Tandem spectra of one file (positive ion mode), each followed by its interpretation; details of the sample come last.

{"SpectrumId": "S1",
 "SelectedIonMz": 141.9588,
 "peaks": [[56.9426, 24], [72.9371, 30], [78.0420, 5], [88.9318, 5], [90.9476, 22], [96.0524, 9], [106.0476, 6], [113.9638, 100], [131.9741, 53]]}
Likely inorganic or metal-containing ion. Eluted at 11.5 min. CE 30.

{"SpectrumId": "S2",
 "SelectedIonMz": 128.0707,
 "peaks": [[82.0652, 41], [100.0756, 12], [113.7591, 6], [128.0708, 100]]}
Ion formula C6H10NO2+; adduct and structure open. A better scan would help confirm this. Eluted at 11.5 min. CE 30.
Ranked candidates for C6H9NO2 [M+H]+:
- 3-amino-3-propylcyclopropane-1,2-dione, CCCC1(N)C(=O)C1=O: 0.06
- 6-oxa-8-azabicyclo[3.2.1]octan-7-one, O=C1OC2CCCC1N2: 0.04
- not listed: 0.90
Peak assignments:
- m/z 128.0708 precursor
- m/z 100.0756 C5H10NO+ loss of CO
- m/z 82.0652 C5H8N+ loss of CH2O2

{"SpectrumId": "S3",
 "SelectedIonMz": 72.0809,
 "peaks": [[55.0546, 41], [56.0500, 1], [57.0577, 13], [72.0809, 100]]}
Ion formula C4H10N+; adduct and structure open. May be an in-source fragment. Eluted at 11.3 min. CE 30.
Peak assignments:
- m/z 72.0809 precursor
- m/z 55.0546 C4H7+ loss of NH3

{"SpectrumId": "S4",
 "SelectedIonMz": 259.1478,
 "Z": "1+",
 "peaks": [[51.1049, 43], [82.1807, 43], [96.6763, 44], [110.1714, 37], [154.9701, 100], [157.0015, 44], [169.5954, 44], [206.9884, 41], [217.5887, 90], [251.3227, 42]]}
Likely inorganic or metal-containing ion. A better scan would help confirm this. Eluted at 11.4 min. CE 30.

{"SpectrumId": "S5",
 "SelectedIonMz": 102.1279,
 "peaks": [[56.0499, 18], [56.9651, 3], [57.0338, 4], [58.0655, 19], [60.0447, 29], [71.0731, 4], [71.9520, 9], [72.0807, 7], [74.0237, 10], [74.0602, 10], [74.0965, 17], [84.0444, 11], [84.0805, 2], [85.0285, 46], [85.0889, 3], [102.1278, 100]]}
Ion formula C6H16N+; adduct and structure open. The spectrum may be mixed. Eluted at 11.3 min. CE 30.

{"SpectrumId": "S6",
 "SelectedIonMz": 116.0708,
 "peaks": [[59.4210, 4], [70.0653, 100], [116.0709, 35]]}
C5H10NO2+; most likely C5H9NO2 as [M+H]+. No structure assigned. A better scan would help confirm this. Eluted at 11.2 min. CE 30.
Ranked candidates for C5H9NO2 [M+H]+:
- Proline, O=C(O)C1CCCN1: 0.32
- not listed: 0.68
Peak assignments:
- m/z 116.0709 precursor
- m/z 70.0653 C4H8N+ loss of CH2O2

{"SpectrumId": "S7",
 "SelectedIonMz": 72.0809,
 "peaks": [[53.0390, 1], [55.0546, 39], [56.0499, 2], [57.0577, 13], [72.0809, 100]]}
Ion formula C4H10N+; adduct and structure open. May be an in-source fragment. Eluted at 11.1 min. CE 30.
Peak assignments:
- m/z 72.0809 precursor
- m/z 56.0499 C3H6N+ loss of CH4
- m/z 55.0546 C4H7+ loss of NH3

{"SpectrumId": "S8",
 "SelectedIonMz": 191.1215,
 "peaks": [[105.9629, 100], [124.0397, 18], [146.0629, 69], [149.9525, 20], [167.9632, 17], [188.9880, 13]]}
Likely inorganic or metal-containing ion. A better scan would help confirm this. Eluted at 11.4 min. CE 30.

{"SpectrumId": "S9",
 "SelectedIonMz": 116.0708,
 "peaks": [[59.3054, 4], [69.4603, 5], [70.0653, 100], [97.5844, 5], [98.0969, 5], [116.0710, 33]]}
[M+H]+ of C5H9NO2, probably Proline, O=C(O)C1CCCN1. Likely class: Carboxylic acids and derivatives. Eluted at 11.1 min. CE 30.
Ranked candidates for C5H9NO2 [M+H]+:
- Proline, O=C(O)C1CCCN1: 0.80
- not listed: 0.20
Peak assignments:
- m/z 116.0710 precursor
- m/z 70.0653 C4H8N+ pyrrolinium (proline/pyrrolidine immonium)

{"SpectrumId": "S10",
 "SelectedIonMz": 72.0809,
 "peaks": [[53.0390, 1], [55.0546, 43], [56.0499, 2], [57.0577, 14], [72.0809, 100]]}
Ion formula C4H10N+; adduct and structure open. May be an in-source fragment. Eluted at 11.4 min. CE 30.
Peak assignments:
- m/z 72.0809 precursor
- m/z 56.0499 C3H6N+ loss of CH4
- m/z 55.0546 C4H7+ loss of NH3

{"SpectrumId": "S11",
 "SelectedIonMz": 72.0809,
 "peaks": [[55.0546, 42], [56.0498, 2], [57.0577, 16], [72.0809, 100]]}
Ion formula C4H10N+; adduct and structure open. May be an in-source fragment. Eluted at 11.6 min. CE 30.
Peak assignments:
- m/z 72.0809 precursor
- m/z 56.0498 C3H6N+ loss of CH4
- m/z 55.0546 C4H7+ loss of NH3

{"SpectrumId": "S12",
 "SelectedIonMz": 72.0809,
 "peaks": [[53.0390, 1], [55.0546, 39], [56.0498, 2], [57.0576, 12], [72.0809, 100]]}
Ion formula C4H10N+; adduct and structure open. May be an in-source fragment. Eluted at 11.2 min. CE 30.
Peak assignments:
- m/z 72.0809 precursor
- m/z 56.0498 C3H6N+ loss of CH4
- m/z 55.0546 C4H7+ loss of NH3

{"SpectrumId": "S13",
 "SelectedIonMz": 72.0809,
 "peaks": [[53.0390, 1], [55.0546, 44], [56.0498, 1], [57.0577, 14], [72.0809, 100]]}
Ion formula C4H10N+; adduct and structure open. May be an in-source fragment. Eluted at 11.3 min. CE 30.
Peak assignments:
- m/z 72.0809 precursor
- m/z 55.0546 C4H7+ loss of NH3

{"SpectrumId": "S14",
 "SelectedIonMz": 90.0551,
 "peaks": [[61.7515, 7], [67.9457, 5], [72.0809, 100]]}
Ion formula C3H8NO2+; adduct and structure open. A better scan would help confirm this. Some main peaks are unassigned, so the spectrum may be mixed. Eluted at 11.2 min. CE 30.

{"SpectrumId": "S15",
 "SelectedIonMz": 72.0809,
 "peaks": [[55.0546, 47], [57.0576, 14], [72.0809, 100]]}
Ion formula C4H10N+; adduct and structure open. May be an in-source fragment. Eluted at 11.5 min. CE 30.
Peak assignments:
- m/z 72.0809 precursor
- m/z 55.0546 C4H7+ loss of NH3

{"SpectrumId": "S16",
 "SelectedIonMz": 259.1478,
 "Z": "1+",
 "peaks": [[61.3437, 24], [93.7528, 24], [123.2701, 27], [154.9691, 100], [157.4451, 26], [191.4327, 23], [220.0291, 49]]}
Likely inorganic or metal-containing ion. A better scan would help confirm this. Eluted at 11.4 min. CE 30.

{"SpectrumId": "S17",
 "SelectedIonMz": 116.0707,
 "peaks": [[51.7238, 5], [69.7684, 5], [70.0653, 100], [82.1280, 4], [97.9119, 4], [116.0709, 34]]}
C5H10NO2+; most likely C5H9NO2 as [M+H]+. No structure assigned. Likely class: Carboxylic acids and derivatives. A better scan would help confirm this. Eluted at 11.3 min. CE 30.
Ranked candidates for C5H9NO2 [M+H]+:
- Proline, O=C(O)C1CCCN1: 0.32
- not listed: 0.68
Peak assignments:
- m/z 116.0709 precursor
- m/z 70.0653 C4H8N+ loss of CH2O2

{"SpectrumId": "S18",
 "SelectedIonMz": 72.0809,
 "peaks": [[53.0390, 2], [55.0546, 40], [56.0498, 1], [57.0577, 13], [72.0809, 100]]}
Ion formula C4H10N+; adduct and structure open. May be an in-source fragment. Eluted at 11.1 min. CE 30.
Peak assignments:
- m/z 72.0809 precursor
- m/z 55.0546 C4H7+ loss of NH3

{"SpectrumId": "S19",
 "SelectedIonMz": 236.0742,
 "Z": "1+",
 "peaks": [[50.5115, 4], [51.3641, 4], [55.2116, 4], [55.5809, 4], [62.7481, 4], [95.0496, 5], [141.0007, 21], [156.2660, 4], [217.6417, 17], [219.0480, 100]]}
Best structure, with high confidence: Diphenylsulfone, O=S(=O)(c1ccccc1)c1ccccc1 (C12H10O2S, [M+NH4]+). Likely class: Benzene and substituted derivatives. Eluted at 11.3 min. CE 30.
Ranked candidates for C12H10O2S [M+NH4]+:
- Diphenylsulfone, O=S(=O)(c1ccccc1)c1ccccc1: 0.95
- not listed: 0.05
Peak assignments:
- m/z 219.0480 C12H11O2S+ loss of NH3
- m/z 141.0007 C6H5O2S+ (*S(=O)(=O)c1ccccc1)
- m/z 95.0496 C6H7O+ loss of C6H7NOS

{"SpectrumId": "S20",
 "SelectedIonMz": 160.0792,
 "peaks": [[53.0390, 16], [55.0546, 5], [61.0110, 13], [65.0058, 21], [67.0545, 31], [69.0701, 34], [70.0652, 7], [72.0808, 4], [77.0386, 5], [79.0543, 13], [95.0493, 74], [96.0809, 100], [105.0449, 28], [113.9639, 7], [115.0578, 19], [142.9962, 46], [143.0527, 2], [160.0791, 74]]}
Tentatively 6-methylsulfinylhexanenitrile, C[S+]([O-])CCCCCC#N (C7H13NOS, [M+H]+). Eluted at 11.5 min. CE 30.
Ranked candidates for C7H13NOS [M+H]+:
- 6-methylsulfinylhexanenitrile, C[S+]([O-])CCCCCC#N: 0.52
- 6-(methylthio)hexanenitrile oxide, CSCCCCCC#[N+][O-]: 0.07
- not listed: 0.41
Peak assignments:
- m/z 160.0791 precursor
- m/z 115.0578 C6H11S+ loss of CH3NO
- m/z 96.0809 C6H10N+ loss of CH4OS
- m/z 95.0493 C6H7O+ loss of CH7NS
- m/z 79.0543 C6H7+ loss of CH7NOS
- m/z 77.0386 C6H5+ loss of CH9NOS
- m/z 72.0808 C4H10N+ loss of C3H4OS
- m/z 70.0652 C4H8N+ loss of C3H6OS
- m/z 69.0701 C5H9+ loss of C2H5NOS
- m/z 67.0545 C5H7+ loss of C2H7NOS
- m/z 65.0058 CH5OS+ loss of C6H9N
- m/z 61.0110 C2H5S+ loss of C5H9NO
- m/z 55.0546 C4H7+ loss of C3H7NOS
- m/z 53.0390 C4H5+ loss of C3H9NOS

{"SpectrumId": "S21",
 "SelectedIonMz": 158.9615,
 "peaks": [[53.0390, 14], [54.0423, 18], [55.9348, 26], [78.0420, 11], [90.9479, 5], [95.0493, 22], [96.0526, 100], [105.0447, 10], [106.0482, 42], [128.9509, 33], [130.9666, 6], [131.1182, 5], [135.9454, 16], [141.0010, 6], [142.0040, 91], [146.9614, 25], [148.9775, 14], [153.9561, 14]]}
Mass differences fit CH2O to 128.9509. No confident formula. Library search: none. The spectrum may be mixed. Eluted at 11.6 min. CE 30.

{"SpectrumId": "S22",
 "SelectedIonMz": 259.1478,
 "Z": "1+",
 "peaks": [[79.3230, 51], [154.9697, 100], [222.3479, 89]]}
Likely inorganic or metal-containing ion. A better scan would help confirm this. Eluted at 11.5 min. CE 30.

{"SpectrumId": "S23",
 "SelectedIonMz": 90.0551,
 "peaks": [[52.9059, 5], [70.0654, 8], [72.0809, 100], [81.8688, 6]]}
Ion formula C3H8NO2+; adduct and structure open. A better scan would help confirm this. Some main peaks are unassigned, so the spectrum may be mixed. Eluted at 11.6 min. CE 30.

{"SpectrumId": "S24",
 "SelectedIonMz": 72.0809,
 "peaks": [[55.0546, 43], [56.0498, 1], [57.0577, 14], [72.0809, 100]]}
Ion formula C4H10N+; adduct and structure open. May be an in-source fragment. Eluted at 11.4 min. CE 30.
Peak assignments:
- m/z 72.0809 precursor
- m/z 55.0546 C4H7+ loss of NH3

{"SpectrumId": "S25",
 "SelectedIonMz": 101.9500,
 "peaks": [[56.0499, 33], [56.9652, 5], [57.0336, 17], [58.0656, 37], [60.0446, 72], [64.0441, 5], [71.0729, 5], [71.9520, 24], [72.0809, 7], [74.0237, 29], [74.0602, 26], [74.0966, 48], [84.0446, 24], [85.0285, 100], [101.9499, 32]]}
No confident formula. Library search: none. The spectrum may be mixed. Eluted at 11.1 min. CE 30.

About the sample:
Source: Arabidopsis thaliana
Mass spectrometer: Thermo Q Exactive HF hybrid Orbitrap
Material: plant tissue
Method: HILIC amide, positive mode
Project: Arabidopsis Nit1 knockout metabolomics
Repository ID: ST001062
